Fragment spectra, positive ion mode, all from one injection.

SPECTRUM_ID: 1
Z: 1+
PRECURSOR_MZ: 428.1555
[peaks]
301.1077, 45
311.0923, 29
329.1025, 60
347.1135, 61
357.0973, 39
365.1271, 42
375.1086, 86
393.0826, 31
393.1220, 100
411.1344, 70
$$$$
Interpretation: Ion formula C19H26NO10+; adduct and structure open. This scan alone may not settle the call. Elutes at 46 s.
Peak formulas, by exact mass: m/z 301.1077 C17H17O5+; m/z 311.0923 C18H15O5+; m/z 329.1025 C18H17O6+; m/z 347.1135 C18H19O7+; m/z 357.0973 C19H17O7+; m/z 375.1086 C19H19O8+

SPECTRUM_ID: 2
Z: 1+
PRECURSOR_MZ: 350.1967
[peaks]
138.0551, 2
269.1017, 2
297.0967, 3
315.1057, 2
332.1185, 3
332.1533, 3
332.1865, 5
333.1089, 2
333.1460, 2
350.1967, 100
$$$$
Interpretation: C19H28NO5+; most likely C19H27NO5 as [M+H]+. No structure assigned. This scan alone may not settle the call. Elutes at 44 s.
Peak formulas, by exact mass: m/z 138.0551 C7H8NO2+; m/z 332.1865 C19H26NO4+; m/z 350.1967 C19H28NO5+ (precursor)

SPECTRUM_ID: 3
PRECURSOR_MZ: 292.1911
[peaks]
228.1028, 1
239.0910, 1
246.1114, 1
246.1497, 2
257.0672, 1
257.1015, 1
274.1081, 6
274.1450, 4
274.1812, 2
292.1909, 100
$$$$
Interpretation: Ion formula probably C17H26NO3+. This scan alone may not settle the call. Elutes at 43 s.

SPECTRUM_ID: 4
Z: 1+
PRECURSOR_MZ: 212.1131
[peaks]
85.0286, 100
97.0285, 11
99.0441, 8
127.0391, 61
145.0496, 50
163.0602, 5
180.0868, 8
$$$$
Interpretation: Tentatively Methyl beta-galactoside, COC1OC(CO)C(O)C(O)C1O or a related isomer (C7H14O6, [M+NH4]+). Likely class: Organooxygen compounds. Elutes at 53 s.
Candidates for C7H14O6 [M+NH4]+, with the chance of each: 51% Methyl beta-galactoside, COC1OC(CO)C(O)C(O)C1O; 11% 1-(5-hydroxy-4-methoxy-1,3-dioxan-2-yl)ethane-1,2-diol, COC1OC(C(O)CO)OCC1O; 38% something else
Peak formulas, by exact mass: m/z 85.0286 C4H5O2+; m/z 97.0285 C5H5O2+; m/z 99.0441 C5H7O2+; m/z 127.0391 C6H7O3+; m/z 145.0496 C6H9O4+; m/z 163.0602 C6H11O5+; m/z 180.0868 C6H14NO5+

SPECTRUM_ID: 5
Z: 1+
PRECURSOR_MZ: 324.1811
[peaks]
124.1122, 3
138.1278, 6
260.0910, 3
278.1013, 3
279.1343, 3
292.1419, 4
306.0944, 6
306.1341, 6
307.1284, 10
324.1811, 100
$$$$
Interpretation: Ion formula probably C17H26NO5+. This scan alone may not settle the call. Elutes at 46 s.
Candidates, with the chance of each: 6% Tenulin, CC1CC2OC(=O)C3(C)C2C(OC3(C)O)C2(C)C(=O)C=CC12 as [M+NH4]+; 5% 17-hydroxylated guignardone A, C=C(CO)C1CCC2(C)OC3=C(CC12)C(=O)C1(O)COC3C1 as [M+NH4]+; 4% Alloxydim, C=CCON=C(CCC)C1=C(O)C(C(=O)OC)C(C)(C)CC1=O as [M+H]+; 85% something else
Peak formulas, by exact mass: m/z 124.1122 C8H14N+; m/z 138.1278 C9H16N+; m/z 324.1811 C17H26NO5+ (precursor)

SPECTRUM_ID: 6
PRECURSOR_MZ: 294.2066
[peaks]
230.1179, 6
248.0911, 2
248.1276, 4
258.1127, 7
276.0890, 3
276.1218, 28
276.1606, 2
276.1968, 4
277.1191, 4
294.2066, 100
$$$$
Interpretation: Precursor loses H2O to 276.1968. No formula scored well. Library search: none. Elutes at 45 s.

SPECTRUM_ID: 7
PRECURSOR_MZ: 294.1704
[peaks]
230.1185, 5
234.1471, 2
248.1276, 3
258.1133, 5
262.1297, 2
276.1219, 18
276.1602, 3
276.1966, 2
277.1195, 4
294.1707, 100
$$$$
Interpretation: Ion formula C16H24NO4+; adduct and structure open. This scan alone may not settle the call. Elutes at 46 s.

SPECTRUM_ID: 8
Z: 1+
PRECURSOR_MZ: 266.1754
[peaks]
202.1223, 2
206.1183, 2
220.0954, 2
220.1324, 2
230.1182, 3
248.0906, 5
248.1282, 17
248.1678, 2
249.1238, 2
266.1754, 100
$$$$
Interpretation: Ion formula C15H24NO3+; adduct and structure open. This scan alone may not settle the call. Elutes at 45 s.

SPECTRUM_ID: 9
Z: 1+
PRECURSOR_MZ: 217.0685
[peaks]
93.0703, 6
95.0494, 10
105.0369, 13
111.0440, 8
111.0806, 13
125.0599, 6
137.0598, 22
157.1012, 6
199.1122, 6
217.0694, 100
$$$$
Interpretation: Ion formula probably C7H14NaO6+. Elutes at 55 s.

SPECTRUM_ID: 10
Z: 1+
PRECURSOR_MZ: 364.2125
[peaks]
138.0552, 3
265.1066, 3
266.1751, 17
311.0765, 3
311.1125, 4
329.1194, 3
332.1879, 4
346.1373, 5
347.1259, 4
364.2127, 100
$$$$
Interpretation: Ion formula probably C20H30NO5+. This spectrum alone may not be enough to confirm it. Elutes at 45 s.

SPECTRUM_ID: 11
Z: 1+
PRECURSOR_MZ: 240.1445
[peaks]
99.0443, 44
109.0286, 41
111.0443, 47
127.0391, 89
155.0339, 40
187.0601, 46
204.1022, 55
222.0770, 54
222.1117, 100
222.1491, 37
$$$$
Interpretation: Ion formula probably C9H22NO6+. This spectrum alone may not be enough to confirm it. Elutes at 49 s.

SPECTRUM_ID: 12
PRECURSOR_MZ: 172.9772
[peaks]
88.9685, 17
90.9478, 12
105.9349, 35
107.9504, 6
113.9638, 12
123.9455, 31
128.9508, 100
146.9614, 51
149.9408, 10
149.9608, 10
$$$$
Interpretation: Likely inorganic or metal-containing ion. Elutes at 50 s.

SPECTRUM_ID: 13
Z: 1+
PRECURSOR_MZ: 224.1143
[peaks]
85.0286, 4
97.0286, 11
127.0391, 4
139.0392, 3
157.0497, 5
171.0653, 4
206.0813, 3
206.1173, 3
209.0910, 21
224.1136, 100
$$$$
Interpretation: Ion formula probably C9H14N5O2+. Elutes at 56 s.
Peak formulas, by exact mass: m/z 85.0286 C4H5O2+; m/z 97.0286 C5H5O2+; m/z 209.0910 C8H11N5O2+•; m/z 224.1136 C9H14N5O2+ (precursor)

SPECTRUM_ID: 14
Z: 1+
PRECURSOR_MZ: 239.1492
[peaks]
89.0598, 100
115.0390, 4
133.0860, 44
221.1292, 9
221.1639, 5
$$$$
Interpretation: [M+H]+ of C10H22O6, probably pentaethylene glycol, OCCOCCOCCOCCOCCO. Likely class: Organooxygen compounds. Elutes at 43 s.
Candidates for C10H22O6 [M+H]+, with the chance of each: 83% pentaethylene glycol, OCCOCCOCCOCCOCCO; 17% something else
Peak formulas, by exact mass: m/z 89.0598 C4H9O2+ from *CCOCCO; m/z 115.0390 C5H7O3+; m/z 133.0860 C6H13O3+ from *CCOCCOCCO

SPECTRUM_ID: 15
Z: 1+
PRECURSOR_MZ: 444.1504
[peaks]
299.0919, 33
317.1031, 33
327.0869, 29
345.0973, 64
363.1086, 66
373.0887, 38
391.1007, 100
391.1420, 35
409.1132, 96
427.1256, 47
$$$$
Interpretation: C19H26NO11+; most likely C19H22O11 as [M+NH4]+. No structure assigned. Elutes at 47 s.
Peak formulas, by exact mass: m/z 299.0919 C17H15O5+; m/z 317.1031 C17H17O6+; m/z 327.0869 C18H15O6+; m/z 345.0973 C18H17O7+; m/z 363.1086 C18H19O8+; m/z 409.1132 C19H21O10+

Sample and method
Source given for the study: environmental samples
Mass spectrometer: Q Exactive
Preparation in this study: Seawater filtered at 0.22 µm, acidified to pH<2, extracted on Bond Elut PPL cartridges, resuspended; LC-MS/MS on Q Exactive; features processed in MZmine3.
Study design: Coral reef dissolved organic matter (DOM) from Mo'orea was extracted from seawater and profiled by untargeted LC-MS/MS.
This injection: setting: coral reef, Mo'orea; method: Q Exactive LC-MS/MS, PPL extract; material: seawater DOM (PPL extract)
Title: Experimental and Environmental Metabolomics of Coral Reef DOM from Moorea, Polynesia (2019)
